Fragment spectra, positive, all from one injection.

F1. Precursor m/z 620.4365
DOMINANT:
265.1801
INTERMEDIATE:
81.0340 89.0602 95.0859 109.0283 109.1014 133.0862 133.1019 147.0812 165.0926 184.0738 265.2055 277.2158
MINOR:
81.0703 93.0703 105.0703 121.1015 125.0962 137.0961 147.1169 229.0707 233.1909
Fragments with one fitting formula: 147.1169 C11H15+, 133.1019 C10H13+, 133.0862 C6H13O3+, 125.0962 C8H13O+, 121.1015 C9H13+, 109.1014 C8H13+, 105.0703 C8H9+, 95.0859 C7H11+, 93.0703 C7H9+, 89.0602 C4H9O2+, 81.0703 C6H9+, 81.0340 C5H5O+. Often a marker: 133.0862 (polyethylene glycol unit), 89.0602 (polyethylene glycol unit); isomers are possible. Retention time: 10.4 min.

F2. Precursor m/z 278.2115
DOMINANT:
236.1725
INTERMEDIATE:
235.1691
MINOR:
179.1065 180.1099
Tentative composition C17H28NO2+. This scan alone may not settle the call. Some main peaks are unassigned, so the spectrum may be mixed. Retention time: 10.4 min.

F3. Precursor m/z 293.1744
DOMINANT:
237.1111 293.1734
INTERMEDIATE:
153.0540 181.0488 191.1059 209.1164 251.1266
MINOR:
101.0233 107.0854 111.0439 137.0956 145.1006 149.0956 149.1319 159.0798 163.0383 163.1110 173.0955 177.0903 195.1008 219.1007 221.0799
Fragments with one fitting formula: 107.0854 C8H11+, 101.0233 C4H5O3+. Retention time: 10.4 min.

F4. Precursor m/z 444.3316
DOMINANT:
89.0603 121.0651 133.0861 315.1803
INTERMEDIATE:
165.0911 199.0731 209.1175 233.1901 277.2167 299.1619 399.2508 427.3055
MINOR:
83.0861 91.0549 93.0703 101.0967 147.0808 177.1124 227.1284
Tentatively CC(C)(C)CC(C)(C)c1ccc(OCCOCCOCCOCCOCCO)cc1 or a related isomer (C24H42O6, [M+NH4]+). Estimated probability 0.52. Retention time: 10.4 min.
Possible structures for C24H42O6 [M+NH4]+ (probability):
CC(C)(C)CC(C)(C)c1ccc(OCCOCCOCCOCCOCCO)cc1 35%
not listed 65%
Peaks:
427.3055 = C24H43O6+ (loss of NH3)
315.1803 = C16H27O6+ (loss of C8H19N)
233.1901 = C16H25O+
227.1284 = C12H19O4+
209.1175 = C12H17O3+
165.0911 = C10H13O2+
147.0808 = C10H11O+
121.0651 = C8H9O+
101.0967 = C6H13O+
93.0703 = C7H9+
91.0549 = C7H7+
83.0861 = C6H11+

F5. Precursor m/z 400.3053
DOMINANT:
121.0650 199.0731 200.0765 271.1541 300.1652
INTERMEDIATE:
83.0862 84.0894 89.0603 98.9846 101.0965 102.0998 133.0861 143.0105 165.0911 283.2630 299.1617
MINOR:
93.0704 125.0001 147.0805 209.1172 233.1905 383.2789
Ion C22H42NO5+, likely [M+NH4]+ of C22H38O5; structure open. Retention time: 10.4 min.

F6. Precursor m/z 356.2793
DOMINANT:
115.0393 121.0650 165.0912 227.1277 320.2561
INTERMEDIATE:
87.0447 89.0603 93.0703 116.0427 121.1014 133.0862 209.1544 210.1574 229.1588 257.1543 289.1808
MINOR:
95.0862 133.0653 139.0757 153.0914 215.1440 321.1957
Tentative composition C20H38NO4+. Estimated probability 0.89. Retention time: 10.4 min.
Peaks:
227.1277 = C12H19O4+ (loss of C8H19N)
209.1544 = C13H21O2+ (loss of C7H17NO2)
165.0912 = C10H13O2+ (loss of C10H25NO2)
153.0914 = C9H13O2+
139.0757 = C8H11O2+
133.0653 = C9H9O+
121.1014 = C9H13+
121.0650 = C8H9O+
115.0393 = C5H7O3+
95.0862 = C7H11+
93.0703 = C7H9+
87.0447 = C4H7O2+

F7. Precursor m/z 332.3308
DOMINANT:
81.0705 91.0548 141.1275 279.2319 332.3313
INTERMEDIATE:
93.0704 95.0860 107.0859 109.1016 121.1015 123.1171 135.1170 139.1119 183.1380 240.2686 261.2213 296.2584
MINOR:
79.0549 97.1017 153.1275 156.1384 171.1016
The ion is C23H42N+. Class: Benzene and substituted derivatives. Estimated probability 1.00. Retention time: 10.5 min.
Peaks:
332.3313 = C23H42N+ precursor
240.2686 = C16H34N+ (loss of C7H8)
135.1170 = C10H15+ (loss of C13H27N)
123.1171 = C9H15+
121.1015 = C9H13+
109.1016 = C8H13+
107.0859 = C8H11+
97.1017 = C7H13+
95.0860 = C7H11+
93.0704 = C7H9+
91.0548 = C7H7+
81.0705 = C6H9+
79.0549 = C6H7+

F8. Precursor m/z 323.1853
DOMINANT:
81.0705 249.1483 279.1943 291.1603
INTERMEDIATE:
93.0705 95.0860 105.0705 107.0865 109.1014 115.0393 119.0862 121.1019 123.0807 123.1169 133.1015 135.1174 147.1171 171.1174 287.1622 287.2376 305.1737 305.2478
Tentative composition C18H27O5+. Estimated probability 0.81. Retention time: 10.5 min.
Peaks:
291.1603 = C17H23O4+ (loss of CH4O)
171.1174 = C13H15+ (loss of C5H12O5)
147.1171 = C11H15+ (loss of C7H12O5)
135.1174 = C10H15+ (loss of C8H12O5)
133.1015 = C10H13+ (loss of C8H14O5)
123.1169 = C9H15+
123.0807 = C8H11O+
121.1019 = C9H13+
119.0862 = C9H11+
115.0393 = C5H7O3+
109.1014 = C8H13+
107.0865 = C8H11+
105.0705 = C8H9+
95.0860 = C7H11+
93.0705 = C7H9+
81.0705 = C6H9+

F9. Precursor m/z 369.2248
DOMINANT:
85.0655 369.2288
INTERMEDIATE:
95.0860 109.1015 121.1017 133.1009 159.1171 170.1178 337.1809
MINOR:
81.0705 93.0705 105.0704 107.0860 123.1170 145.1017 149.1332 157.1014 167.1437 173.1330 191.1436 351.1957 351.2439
Fragments with one fitting formula: 173.1330 C13H17+, 167.1437 C11H19O+, 159.1171 C12H15+, 157.1014 C12H13+, 149.1332 C11H17+, 145.1017 C11H13+, 123.1170 C9H15+, 121.1017 C9H13+, 109.1015 C8H13+, 107.0860 C8H11+, 105.0704 C8H9+, 95.0860 C7H11+, 93.0705 C7H9+, 85.0655 C5H9O+, 81.0705 C6H9+. Retention time: 10.5 min.

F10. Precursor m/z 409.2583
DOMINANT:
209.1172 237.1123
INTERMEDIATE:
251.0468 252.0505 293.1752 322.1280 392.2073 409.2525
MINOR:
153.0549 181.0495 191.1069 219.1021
Ion C23H37O6+, likely [M+H]+ of C23H36O6; structure open. Estimated probability 0.85. Retention time: 10.5 min.
Peaks:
293.1752 = C17H25O4+ (loss of C6H12O2)
237.1123 = C13H17O4+ (loss of C10H20O2)
219.1021 = C13H15O3+ (loss of C10H22O3)
209.1172 = C12H17O3+
191.1069 = C12H15O2+
181.0495 = C9H9O4+
153.0549 = C8H9O3+

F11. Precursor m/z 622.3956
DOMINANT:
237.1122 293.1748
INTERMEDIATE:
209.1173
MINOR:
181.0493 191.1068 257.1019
Tentative composition C34H56NO9+. Estimated probability 0.55. Retention time: 10.6 min.
Peaks:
293.1748 = C17H25O4+
237.1122 = C13H17O4+
209.1173 = C12H17O3+
191.1068 = C12H15O2+
181.0493 = C9H9O4+

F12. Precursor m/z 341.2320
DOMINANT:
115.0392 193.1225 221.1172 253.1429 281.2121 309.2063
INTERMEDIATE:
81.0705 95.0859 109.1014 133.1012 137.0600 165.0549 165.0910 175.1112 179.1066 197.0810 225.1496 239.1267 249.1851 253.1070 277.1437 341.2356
Ion C19H33O5+, likely [M+H]+ of C19H32O5; structure open. Estimated probability 0.88. Retention time: 10.6 min.
Peaks:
341.2356 = C19H33O5+ precursor
309.2063 = C18H29O4+ (loss of CH4O)
281.2121 = C17H29O3+ (loss of C2H4O2)
249.1851 = C16H25O2+ (loss of C3H8O3)
225.1496 = C13H21O3+ (loss of C6H12O2)
197.0810 = C10H13O4+ (loss of C9H20O)
193.1225 = C12H17O2+ (loss of C7H16O3)
179.1066 = C11H15O2+ (loss of C8H18O3)
165.0910 = C10H13O2+ (loss of C9H20O3)
165.0549 = C9H9O3+ (loss of C10H24O2)
137.0600 = C8H9O2+
133.1012 = C10H13+
115.0392 = C5H7O3+
109.1014 = C8H13+
95.0859 = C7H11+
81.0705 = C6H9+

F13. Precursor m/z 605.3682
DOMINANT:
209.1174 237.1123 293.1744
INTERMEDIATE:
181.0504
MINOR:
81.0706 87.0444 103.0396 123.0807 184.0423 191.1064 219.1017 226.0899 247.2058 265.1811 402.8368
Fragments with one fitting formula: 103.0396 C4H7O3+, 87.0444 C4H7O2+, 81.0706 C6H9+. Retention time: 10.6 min.

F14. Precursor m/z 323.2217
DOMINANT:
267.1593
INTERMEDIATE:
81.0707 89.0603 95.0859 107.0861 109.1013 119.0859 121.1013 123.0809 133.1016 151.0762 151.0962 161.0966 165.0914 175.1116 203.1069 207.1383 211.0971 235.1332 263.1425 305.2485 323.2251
Ion C19H31O4+, likely [M+H]+ of C19H30O4; structure open. Estimated probability 0.86. Retention time: 10.6 min.
Peaks:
323.2251 = C19H31O4+ precursor
267.1593 = C15H23O4+ (loss of C4H8)
235.1332 = C14H19O3+ (loss of C5H12O)
211.0971 = C11H15O4+ (loss of C8H16)
207.1383 = C13H19O2+ (loss of C6H12O2)
175.1116 = C12H15O+ (loss of C7H16O3)
165.0914 = C10H13O2+ (loss of C9H18O2)
161.0966 = C11H13O+ (loss of C8H18O3)
151.0962 = C6H15O4+ (loss of C13H16)
151.0762 = C9H11O2+ (loss of C10H20O2)
133.1016 = C10H13+ (loss of C9H18O4)
123.0809 = C8H11O+
121.1013 = C9H13+
119.0859 = C9H11+
109.1013 = C8H13+
107.0861 = C8H11+
95.0859 = C7H11+
81.0707 = C6H9+

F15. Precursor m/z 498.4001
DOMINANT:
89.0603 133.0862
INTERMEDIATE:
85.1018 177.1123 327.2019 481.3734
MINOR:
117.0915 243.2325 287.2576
Tentatively CCCCCCCCCCCOCCOCCOCCOCCOCCOCCOCCO or a related isomer (C25H52O8, [M+NH4]+). Estimated probability 0.55. Retention time: 10.6 min.
Possible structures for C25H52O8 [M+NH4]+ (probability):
CCCCCCCCCCCOCCOCCOCCOCCOCCOCCOCCO 55%
not listed 45%
Peaks:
327.2019 = C14H31O8+ (loss of C11H25N)
243.2325 = C15H31O2+
177.1123 = C8H17O4+
133.0862 = C6H13O3+
117.0915 = C6H13O2+
89.0603 = C4H9O2+
85.1018 = C6H13+

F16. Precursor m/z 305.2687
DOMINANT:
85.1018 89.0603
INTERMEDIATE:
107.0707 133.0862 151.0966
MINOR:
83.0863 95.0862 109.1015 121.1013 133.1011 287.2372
Tentatively 2-[2-(2-undecoxyethoxy)ethoxy]ethanol, CCCCCCCCCCCOCCOCCOCCO or a related isomer (C17H36O4, [M+H]+). Estimated probability 0.69. Retention time: 10.6 min.
Possible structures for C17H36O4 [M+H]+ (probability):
2-[2-(2-undecoxyethoxy)ethoxy]ethanol, CCCCCCCCCCCOCCOCCOCCO 69%
2-[2-[2-(8-methyldecoxy)ethoxy]ethoxy]ethanol, CCC(C)CCCCCCCOCCOCCOCCO 3%
not listed 28%
Peaks:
151.0966 = C6H15O4+ (loss of C11H22)
133.1011 = C10H13+ (loss of C7H24O4)
121.1013 = C9H13+ (loss of C8H24O4)
109.1015 = C8H13+ (loss of C9H24O4)
107.0707 = C4H11O3+ (loss of C13H26O)
95.0862 = C7H11+
85.1018 = C6H13+
83.0863 = C6H11+

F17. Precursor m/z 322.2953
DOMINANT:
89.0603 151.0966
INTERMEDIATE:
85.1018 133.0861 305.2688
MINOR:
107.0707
Tentatively 2-[2-(2-undecoxyethoxy)ethoxy]ethanol, CCCCCCCCCCCOCCOCCOCCO or a related isomer (C17H36O4, [M+NH4]+). Estimated probability 0.69. Retention time: 10.6 min.
Possible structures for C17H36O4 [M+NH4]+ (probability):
2-[2-(2-undecoxyethoxy)ethoxy]ethanol, CCCCCCCCCCCOCCOCCOCCO 69%
2-[2-[2-(9-methyldecoxy)ethoxy]ethoxy]ethanol, CC(C)CCCCCCCCOCCOCCOCCO 7%
not listed 24%
Peaks:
305.2688 = C17H37O4+ (loss of NH3)
151.0966 = C6H15O4+ (loss of C11H25N)
107.0707 = C4H11O3+
85.1018 = C6H13+

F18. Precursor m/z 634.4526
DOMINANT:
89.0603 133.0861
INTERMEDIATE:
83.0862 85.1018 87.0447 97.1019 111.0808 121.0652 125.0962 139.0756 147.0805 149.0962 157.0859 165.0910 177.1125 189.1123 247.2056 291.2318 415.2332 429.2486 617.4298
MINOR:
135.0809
Tentatively Nonoxynol-9, CCCCCCCCCc1ccc(OCCOCCOCCOCCOCCOCCOCCOCCOCCO)cc1 (C33H60O10, [M+NH4]+). Estimated probability 0.59. Retention time: 10.6 min.
Possible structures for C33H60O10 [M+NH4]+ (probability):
Nonoxynol-9, CCCCCCCCCc1ccc(OCCOCCOCCOCCOCCOCCOCCOCCOCCO)cc1 59%
CCC(C)CCC(CC)c1ccc(OCCOCCOCCOCCOCCOCCOCCOCCOCCO)cc1 6%
CCC(C)CC(C)(CC)c1ccc(OCCOCCOCCOCCOCCOCCOCCOCCOCCO)cc1 5%
CCCCCCCCCc1ccccc1OCCOCCOCCOCCOCCOCCOCCOCCOCCO 3%
not listed 27%
Peaks:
617.4298 = C33H61O10+ (loss of NH3)
247.2056 = C17H27O+
189.1123 = C9H17O4+
177.1125 = C8H17O4+
165.0910 = C10H13O2+
157.0859 = C8H13O3+
149.0962 = C10H13O+
147.0805 = C10H11O+
139.0756 = C8H11O2+
135.0809 = C9H11O+
133.0861 = C6H13O3+
125.0962 = C8H13O+
121.0652 = C8H9O+
111.0808 = C7H11O+
97.1019 = C7H13+
89.0603 = C4H9O2+
87.0447 = C4H7O2+
85.1018 = C6H13+
83.0862 = C6H11+

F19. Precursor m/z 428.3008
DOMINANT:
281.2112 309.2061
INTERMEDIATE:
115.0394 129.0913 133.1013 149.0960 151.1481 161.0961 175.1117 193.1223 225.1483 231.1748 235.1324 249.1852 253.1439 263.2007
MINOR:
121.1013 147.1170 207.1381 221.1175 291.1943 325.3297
Ion C23H42NO6+, likely [M+NH4]+ of C23H38O6; structure open. Estimated probability 0.87. Retention time: 10.7 min.
Peaks:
309.2061 = C18H29O4+ (loss of C5H13NO2)
281.2112 = C17H29O3+ (loss of C6H13NO3)
263.2007 = C17H27O2+ (loss of C6H15NO4)
253.1439 = C14H21O4+ (loss of C9H21NO2)
249.1852 = C16H25O2+ (loss of C7H17NO4)
231.1748 = C16H23O+ (loss of C7H19NO5)
221.1175 = C13H17O3+
207.1381 = C13H19O2+
193.1223 = C12H17O2+
175.1117 = C12H15O+
161.0961 = C11H13O+
151.1481 = C11H19+
149.0960 = C10H13O+
147.1170 = C11H15+
133.1013 = C10H13+
129.0913 = C7H13O2+
121.1013 = C9H13+
115.0394 = C5H7O3+

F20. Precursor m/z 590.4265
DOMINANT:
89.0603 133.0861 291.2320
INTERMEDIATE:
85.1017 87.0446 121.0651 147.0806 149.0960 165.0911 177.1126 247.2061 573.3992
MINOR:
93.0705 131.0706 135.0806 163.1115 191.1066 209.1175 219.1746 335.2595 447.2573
Tentatively CCCCCCCCCc1ccc(OCCOCCOCCOCCOCCOCCOCCOCCO)cc1 or a related isomer (C31H56O9, [M+NH4]+). Estimated probability 0.52. Retention time: 10.7 min.
Possible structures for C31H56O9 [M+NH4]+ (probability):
CCCCCCCCCc1ccc(OCCOCCOCCOCCOCCOCCOCCOCCO)cc1 30%
CCCCCCC(C)(C)c1ccc(OCCOCCOCCOCCOCCOCCOCCOCCO)cc1 20%
not listed 50%
Peaks:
291.2320 = C19H31O2+
247.2061 = C17H27O+
219.1746 = C15H23O+
209.1175 = C12H17O3+
191.1066 = C12H15O2+
165.0911 = C10H13O2+
163.1115 = C11H15O+
149.0960 = C10H13O+
147.0806 = C10H11O+
135.0806 = C9H11O+
131.0706 = C6H11O3+
121.0651 = C8H9O+
93.0705 = C7H9+
87.0446 = C4H7O2+
85.1017 = C6H13+

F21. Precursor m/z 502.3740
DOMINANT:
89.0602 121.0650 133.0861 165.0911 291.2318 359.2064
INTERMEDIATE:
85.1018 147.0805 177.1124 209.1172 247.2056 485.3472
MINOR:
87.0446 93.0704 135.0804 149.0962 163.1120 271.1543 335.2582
Tentatively CCCCCCCCCc1ccc(OCCOCCOCCOCCOCCOCCO)cc1 or a related isomer (C27H48O7, [M+NH4]+). Estimated probability 0.51. Retention time: 10.7 min.
Possible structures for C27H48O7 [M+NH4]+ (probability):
CCCCCCC(C)(C)c1ccc(OCCOCCOCCOCCOCCOCCO)cc1 21%
CCCCCCCCCc1ccc(OCCOCCOCCOCCOCCOCCO)cc1 14%
not listed 65%
Peaks:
271.1543 = C14H23O5+
209.1172 = C12H17O3+
165.0911 = C10H13O2+
163.1120 = C11H15O+
149.0962 = C10H13O+
147.0805 = C10H11O+
135.0804 = C9H11O+
121.0650 = C8H9O+
93.0704 = C7H9+
87.0446 = C4H7O2+
85.1018 = C6H13+

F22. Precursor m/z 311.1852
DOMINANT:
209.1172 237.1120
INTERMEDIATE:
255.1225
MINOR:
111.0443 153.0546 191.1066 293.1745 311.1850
Ion C17H27O5+, likely [M+H]+ of C17H26O5; structure open. Estimated probability 0.83. Retention time: 10.7 min.
Peaks:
311.1850 = C17H27O5+ precursor
209.1172 = C12H17O3+ (loss of C5H10O2)
191.1066 = C12H15O2+ (loss of C5H12O3)
153.0546 = C8H9O3+ (loss of C9H18O2)
111.0443 = C6H7O2+

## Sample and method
Source given for the study: environmental samples
Instrument: Q Exactive
Material: seawater dissolved organic matter
Extract: solid-phase extraction, PPL cartridge
Setting: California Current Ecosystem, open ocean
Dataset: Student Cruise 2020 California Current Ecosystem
Tags: DOM, Ocean, CCE
